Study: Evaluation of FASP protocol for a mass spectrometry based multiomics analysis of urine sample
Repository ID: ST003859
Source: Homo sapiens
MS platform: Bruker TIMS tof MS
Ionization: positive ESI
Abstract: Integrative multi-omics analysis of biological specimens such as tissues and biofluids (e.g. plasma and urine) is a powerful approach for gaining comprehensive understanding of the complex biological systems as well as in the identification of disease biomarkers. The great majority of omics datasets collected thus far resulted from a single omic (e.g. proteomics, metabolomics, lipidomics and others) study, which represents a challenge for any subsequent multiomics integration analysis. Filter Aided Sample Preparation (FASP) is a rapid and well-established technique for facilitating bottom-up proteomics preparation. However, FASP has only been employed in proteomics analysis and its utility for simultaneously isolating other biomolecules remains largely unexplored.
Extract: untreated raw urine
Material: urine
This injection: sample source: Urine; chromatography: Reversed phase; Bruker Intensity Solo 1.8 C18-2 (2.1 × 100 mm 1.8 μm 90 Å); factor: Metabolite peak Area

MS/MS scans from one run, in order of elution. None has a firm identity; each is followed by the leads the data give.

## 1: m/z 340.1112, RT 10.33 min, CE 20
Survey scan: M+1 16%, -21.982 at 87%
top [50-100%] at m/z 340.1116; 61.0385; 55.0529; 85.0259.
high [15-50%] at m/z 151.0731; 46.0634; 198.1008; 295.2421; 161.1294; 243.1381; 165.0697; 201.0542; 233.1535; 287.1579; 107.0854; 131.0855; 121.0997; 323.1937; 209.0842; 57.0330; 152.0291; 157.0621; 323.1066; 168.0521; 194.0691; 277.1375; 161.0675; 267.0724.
Composition C17H19NNaO5+; not identified further. This ion alone may not settle the call.
Peaks: 46.0634 C2H8N+ | 55.0529 C4H7+ | 57.0330 C3H5O+ | 85.0259 C2H6NaO2+ | 107.0854 C8H11+ | 131.0855 C10H11+ | 165.0697 C13H9+ | 201.0542 C12H9O3+ | 243.1381 C16H19O2+ | 340.1116 C17H19NNaO5+ precursor

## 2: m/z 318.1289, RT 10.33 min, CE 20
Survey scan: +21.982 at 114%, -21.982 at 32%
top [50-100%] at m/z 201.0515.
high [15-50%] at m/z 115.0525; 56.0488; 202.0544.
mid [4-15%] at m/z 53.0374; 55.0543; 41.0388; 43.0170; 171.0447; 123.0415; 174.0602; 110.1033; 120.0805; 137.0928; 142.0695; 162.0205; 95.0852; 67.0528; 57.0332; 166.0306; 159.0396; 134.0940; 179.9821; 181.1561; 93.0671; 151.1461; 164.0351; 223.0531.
Composition C17H20NO5+; not identified further. A better scan would help confirm this.
Peaks: 41.0388 C3H5+ | 43.0170 C2H3O+ | 53.0374 C4H5+ | 55.0543 C4H7+ | 56.0488 C3H6N+ | 57.0332 C3H5O+ | 67.0528 C5H7+ | 95.0852 C7H11+ | 115.0525 C9H7+ | 120.0805 C8H10N+ | 123.0415 C7H7O2+ | 134.0940 C9H12N+ | 164.0351 C8H6NO3+ | 171.0447 C11H7O2+ | 201.0515 C12H9O3+

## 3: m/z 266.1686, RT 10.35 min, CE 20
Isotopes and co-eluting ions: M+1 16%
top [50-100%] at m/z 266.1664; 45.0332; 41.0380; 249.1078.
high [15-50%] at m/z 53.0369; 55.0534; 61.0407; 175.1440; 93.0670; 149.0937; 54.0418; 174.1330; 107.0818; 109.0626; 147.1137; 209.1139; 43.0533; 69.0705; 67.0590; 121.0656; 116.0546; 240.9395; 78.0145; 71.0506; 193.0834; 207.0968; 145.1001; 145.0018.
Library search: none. No formula scored well. Precursor loses C3H9N to 207.0968. Small ions: 69.0705 C5H9+, 55.0534 C4H7+, 45.0332 C2H5O+, 43.0533 C3H7+, 41.0380 C3H5+.

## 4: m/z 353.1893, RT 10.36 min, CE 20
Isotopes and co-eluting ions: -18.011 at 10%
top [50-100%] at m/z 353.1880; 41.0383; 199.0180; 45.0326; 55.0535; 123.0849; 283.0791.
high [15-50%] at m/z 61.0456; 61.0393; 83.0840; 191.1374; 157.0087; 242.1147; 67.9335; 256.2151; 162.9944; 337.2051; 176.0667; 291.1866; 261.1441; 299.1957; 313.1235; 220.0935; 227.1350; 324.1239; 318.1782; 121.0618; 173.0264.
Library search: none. No formula scored well. Precursor loses C6H10O5 to 191.1374. Small ions: 83.0840 C6H11+, 55.0535 C4H7+, 45.0326 C2H5O+, 41.0383 C3H5+.

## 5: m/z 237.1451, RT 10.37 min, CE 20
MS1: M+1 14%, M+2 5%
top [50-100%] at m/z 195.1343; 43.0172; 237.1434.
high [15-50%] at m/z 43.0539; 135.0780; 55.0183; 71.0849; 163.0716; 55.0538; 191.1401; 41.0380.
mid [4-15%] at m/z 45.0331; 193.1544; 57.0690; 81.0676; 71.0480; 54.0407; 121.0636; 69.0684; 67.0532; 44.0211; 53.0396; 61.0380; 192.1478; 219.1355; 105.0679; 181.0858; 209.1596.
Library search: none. Ranked ion formulas (unconfirmed): C12H22NaO3+ 0.10. Precursor loses C2H2O to 195.1343, CO2 to 193.1544, CH2O2 to 191.1401. Small ions: 71.0849 C5H11+, 69.0684 C5H9+, 57.0690 C4H9+, 55.0538 C4H7+, 55.0183 C3H3O+, 53.0396 C4H5+, 45.0331 C2H5O+, 43.0539 C3H7+, 43.0172 C2H3O+, 41.0380 C3H5+.

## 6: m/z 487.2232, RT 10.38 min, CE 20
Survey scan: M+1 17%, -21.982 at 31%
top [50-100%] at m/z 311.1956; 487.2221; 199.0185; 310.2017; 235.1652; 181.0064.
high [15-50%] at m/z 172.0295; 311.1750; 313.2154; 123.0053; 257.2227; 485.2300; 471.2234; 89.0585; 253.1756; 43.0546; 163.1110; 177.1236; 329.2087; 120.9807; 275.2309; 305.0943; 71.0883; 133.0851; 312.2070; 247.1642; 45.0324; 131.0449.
Best ion formula, uncertain: C25H36NaO8+. A better scan would help confirm this.
Peaks: 43.0546 C3H7+ | 45.0324 C2H5O+ | 89.0585 C4H9O2+ | 131.0449 C7H8NaO+ | 133.0851 C6H13O3+ | 163.1110 C11H15O+ | 177.1236 C10H18NaO+ | 235.1652 C13H24NaO2+ | 247.1642 C14H24NaO2+ | 275.2309 C17H32NaO+ | 311.1956 C19H28NaO2+ | 487.2221 C25H36NaO8+ precursor

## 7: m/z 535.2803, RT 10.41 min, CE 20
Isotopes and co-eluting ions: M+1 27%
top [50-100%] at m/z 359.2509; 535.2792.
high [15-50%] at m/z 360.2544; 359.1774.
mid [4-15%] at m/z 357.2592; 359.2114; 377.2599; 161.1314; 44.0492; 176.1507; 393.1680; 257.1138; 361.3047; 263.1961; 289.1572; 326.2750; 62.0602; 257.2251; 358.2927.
Best ion formula, uncertain: C27H44NaO9+. A better scan would help confirm this.
Peaks: 161.1314 C12H17+ | 359.1774 C19H28NaO5+ | 359.2509 C21H36NaO3+ | 377.2599 C21H38NaO4+ | 535.2792 C27H44NaO9+ precursor

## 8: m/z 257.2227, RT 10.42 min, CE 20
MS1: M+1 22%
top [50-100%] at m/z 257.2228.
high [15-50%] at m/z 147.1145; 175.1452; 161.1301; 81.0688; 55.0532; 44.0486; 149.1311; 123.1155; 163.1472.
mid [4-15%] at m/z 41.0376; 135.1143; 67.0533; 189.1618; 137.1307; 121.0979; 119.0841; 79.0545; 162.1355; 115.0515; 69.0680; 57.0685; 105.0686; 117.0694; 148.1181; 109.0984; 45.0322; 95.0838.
Composition C19H29+; not identified further. A better scan would help confirm this.
Peaks: 41.0376 C3H5+ | 55.0532 C4H7+ | 57.0685 C4H9+ | 67.0533 C5H7+ | 69.0680 C5H9+ | 79.0545 C6H7+ | 81.0688 C6H9+ | 95.0838 C7H11+ | 105.0686 C8H9+ | 117.0694 C9H9+ | 119.0841 C9H11+ | 123.1155 C9H15+ | 135.1143 C10H15+ | 137.1307 C10H17+ | 147.1145 C11H15+ | 149.1311 C11H17+ | 161.1301 C12H17+ | 163.1472 C12H19+ | 175.1452 C13H19+ | 189.1618 C14H21+ | 257.2228 C19H29+ precursor

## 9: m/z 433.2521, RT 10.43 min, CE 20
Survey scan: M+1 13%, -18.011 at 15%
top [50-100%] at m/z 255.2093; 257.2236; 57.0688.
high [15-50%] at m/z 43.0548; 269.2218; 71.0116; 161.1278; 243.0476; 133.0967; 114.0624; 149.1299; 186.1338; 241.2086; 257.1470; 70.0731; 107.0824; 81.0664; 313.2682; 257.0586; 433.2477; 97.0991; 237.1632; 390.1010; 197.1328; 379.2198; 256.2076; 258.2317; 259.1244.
Best ion formula, uncertain: C25H37O6+. A better scan would help confirm this.
Peaks: 43.0548 C3H7+ | 57.0688 C4H9+ | 71.0116 C3H3O2+ | 97.0991 C7H13+ | 149.1299 C11H17+ | 197.1328 C15H17+ | 237.1632 C18H21+ | 255.2093 C19H27+ | 257.2236 C19H29+ | 269.2218 C20H29+

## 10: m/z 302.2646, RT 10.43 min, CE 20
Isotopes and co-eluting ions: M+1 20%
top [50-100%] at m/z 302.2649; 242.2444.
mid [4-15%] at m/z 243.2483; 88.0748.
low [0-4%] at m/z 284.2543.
Tentatively 3-[dodecyl(2-hydroxyethyl)amino]propanoic acid, CCCCCCCCCCCCN(CCO)CCC(=O)O or a related isomer (C17H35NO3, [M+H]+).
Peaks: 88.0748 C4H10NO+ | 242.2444 C15H32NO+ | 284.2543 C17H34NO2+ | 302.2649 C17H36NO3+ precursor
Structure candidates for C17H35NO3 [M+H]+, most likely first: 3-[dodecyl(2-hydroxyethyl)amino]propanoic acid, CCCCCCCCCCCCN(CCO)CCC(=O)O 63% | something else 37%

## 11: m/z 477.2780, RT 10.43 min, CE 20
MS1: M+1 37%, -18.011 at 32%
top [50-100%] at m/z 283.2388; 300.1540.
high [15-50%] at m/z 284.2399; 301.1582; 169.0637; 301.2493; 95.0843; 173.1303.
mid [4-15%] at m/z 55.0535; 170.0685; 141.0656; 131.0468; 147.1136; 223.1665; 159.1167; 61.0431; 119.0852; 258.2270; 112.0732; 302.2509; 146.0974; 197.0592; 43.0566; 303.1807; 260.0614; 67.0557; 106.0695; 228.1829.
Best ion formula, uncertain: C27H41O7+. A better scan would help confirm this.
Peaks: 55.0535 C4H7+ | 67.0557 C5H7+ | 95.0843 C7H11+ | 119.0852 C9H11+ | 131.0468 C9H7O+ | 159.1167 C12H15+ | 169.0637 C12H9O+ | 173.1303 C13H17+ | 197.0592 C13H9O2+ | 223.1665 C14H23O2+ | 283.2388 C21H31+ | 301.2493 C21H33O+ | 303.1807 C15H27O6+

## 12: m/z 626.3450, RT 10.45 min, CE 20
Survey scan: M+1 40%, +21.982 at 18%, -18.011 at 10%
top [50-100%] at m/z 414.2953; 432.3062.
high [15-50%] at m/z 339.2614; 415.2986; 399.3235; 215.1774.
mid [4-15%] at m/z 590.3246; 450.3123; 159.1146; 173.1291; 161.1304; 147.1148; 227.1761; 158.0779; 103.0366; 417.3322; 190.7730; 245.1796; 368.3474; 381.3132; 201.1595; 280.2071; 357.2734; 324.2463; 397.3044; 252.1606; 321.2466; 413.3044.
Best ion formula, uncertain: C32H52NO11+.
Peaks: 103.0366 C4H7O3+ | 147.1148 C11H15+ | 159.1146 C12H15+ | 161.1304 C12H17+ | 215.1774 C16H23+ | 227.1761 C17H23+ | 252.1606 C14H22NO3+ | 357.2734 C24H37O2+ | 368.3474 C23H46NO2+ | 381.3132 C27H41O+ | 397.3044 C27H41O2+ | 399.3235 C27H43O2+ | 413.3044 C27H41O3+ | 417.3322 C27H45O3+ | 432.3062 C26H42NO4+ | 590.3246 C32H48NO9+
Structure candidates for C32H51NO11 [M+H]+, most likely first: Glycochenodeoxycholic acid 3-glucuronide, CC(CCC(=O)NCC(=O)O)C1CCC2C3C(O)CC4CC(OC5OC(C(=O)O)C(O)C(O)C5O)CCC4(C)C3CCC12C 29% | CC(CCC(=O)NCC(=O)O)C1CCC2C3CCC4CC(OC5OC(C(=O)O)C(O)C(O)C5O)CCC4(C)C3CC(O)C12C (in silico) 3% | something else 68%

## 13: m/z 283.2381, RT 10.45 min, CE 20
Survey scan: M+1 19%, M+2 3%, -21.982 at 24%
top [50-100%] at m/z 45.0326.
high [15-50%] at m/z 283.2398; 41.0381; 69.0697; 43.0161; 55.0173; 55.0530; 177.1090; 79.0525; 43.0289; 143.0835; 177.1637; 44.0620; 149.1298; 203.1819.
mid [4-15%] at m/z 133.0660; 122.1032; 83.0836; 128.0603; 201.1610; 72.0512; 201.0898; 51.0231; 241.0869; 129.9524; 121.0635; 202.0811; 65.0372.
Best ion formula, uncertain: C21H31+. Possibly formed in the source. Some main peaks are unassigned, so the spectrum may be mixed.

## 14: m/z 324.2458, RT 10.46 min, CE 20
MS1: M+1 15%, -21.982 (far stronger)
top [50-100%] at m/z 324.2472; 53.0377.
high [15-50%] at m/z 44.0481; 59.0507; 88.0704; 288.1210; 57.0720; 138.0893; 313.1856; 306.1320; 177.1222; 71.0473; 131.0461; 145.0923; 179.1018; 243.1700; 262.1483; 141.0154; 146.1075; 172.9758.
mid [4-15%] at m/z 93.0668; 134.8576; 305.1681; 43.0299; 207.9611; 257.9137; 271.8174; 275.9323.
Tentatively 3-[dodecyl(2-hydroxyethyl)amino]propanoic acid, CCCCCCCCCCCCN(CCO)CCC(=O)O or a related isomer (C17H35NO3, [M+Na]+). This ion alone may not settle the call.
Peaks: 44.0481 C2H6N+ | 59.0507 C3H7O+ | 71.0473 C4H7O+ | 177.1222 C10H18NaO+ | 179.1018 C9H16NaO2+ | 324.2472 C17H35NNaO3+ precursor

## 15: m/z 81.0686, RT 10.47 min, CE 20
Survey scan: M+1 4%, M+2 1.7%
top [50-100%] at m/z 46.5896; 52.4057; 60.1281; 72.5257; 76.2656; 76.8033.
Best ion formula, uncertain: C6H9+. A better scan would help confirm this. Some main peaks are unassigned, so the spectrum may be mixed.

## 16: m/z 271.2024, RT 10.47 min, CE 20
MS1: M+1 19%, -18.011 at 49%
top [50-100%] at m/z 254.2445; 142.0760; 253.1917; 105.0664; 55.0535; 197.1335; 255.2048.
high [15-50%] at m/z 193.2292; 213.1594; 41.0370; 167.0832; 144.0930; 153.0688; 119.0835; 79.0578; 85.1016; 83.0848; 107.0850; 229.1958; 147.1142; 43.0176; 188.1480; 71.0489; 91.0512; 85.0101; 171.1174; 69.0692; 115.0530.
Best ion formula, uncertain: C19H27O+. A better scan would help confirm this.
Peaks: 41.0370 C3H5+ | 43.0176 C2H3O+ | 55.0535 C4H7+ | 69.0692 C5H9+ | 71.0489 C4H7O+ | 83.0848 C6H11+ | 85.1016 C6H13+ | 107.0850 C8H11+ | 115.0530 C9H7+ | 119.0835 C9H11+ | 171.1174 C13H15+ | 197.1335 C15H17+ | 229.1958 C17H25+ | 253.1917 C19H25+

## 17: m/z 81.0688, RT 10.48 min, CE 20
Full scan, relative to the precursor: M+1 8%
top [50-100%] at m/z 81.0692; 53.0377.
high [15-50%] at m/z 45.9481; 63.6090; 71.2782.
Best ion formula, uncertain: C6H9+. A better scan would help confirm this.
Peaks: 53.0377 C4H5+ | 81.0692 C6H9+ precursor

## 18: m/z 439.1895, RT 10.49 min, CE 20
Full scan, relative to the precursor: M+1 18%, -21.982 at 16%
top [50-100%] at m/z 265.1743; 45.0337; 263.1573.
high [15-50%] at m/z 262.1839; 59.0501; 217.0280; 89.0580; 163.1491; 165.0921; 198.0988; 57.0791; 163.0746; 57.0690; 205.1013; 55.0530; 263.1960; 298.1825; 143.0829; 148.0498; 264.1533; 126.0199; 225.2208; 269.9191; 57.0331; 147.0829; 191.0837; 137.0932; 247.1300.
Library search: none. Ranked ion formulas (unconfirmed): C17H31N2O11+ 0.17. Precursor loses C6H8O6 to 263.1573. Small ions: 163.1491 C12H19+, 89.0580 C4H9O2+, 59.0501 C3H7O+, 57.0690 C4H9+, 57.0331 C3H5O+, 55.0530 C4H7+, 45.0337 C2H5O+. Commonly read as 89.0580 (polyethylene glycol unit), though other structures fit.

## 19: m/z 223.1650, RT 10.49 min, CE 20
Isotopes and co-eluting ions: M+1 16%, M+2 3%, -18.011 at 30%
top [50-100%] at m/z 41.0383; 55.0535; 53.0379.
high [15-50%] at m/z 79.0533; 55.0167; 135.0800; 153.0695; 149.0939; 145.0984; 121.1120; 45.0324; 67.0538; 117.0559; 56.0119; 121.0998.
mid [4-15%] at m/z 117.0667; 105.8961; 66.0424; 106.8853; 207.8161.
Composition C14H23O2+; not identified further. A better scan would help confirm this.
Peaks: 41.0383 C3H5+ | 45.0324 C2H5O+ | 53.0379 C4H5+ | 55.0167 C3H3O+ | 55.0535 C4H7+ | 67.0538 C5H7+ | 79.0533 C6H7+ | 121.0998 C9H13+ | 135.0800 C9H11O+ | 149.0939 C10H13O+
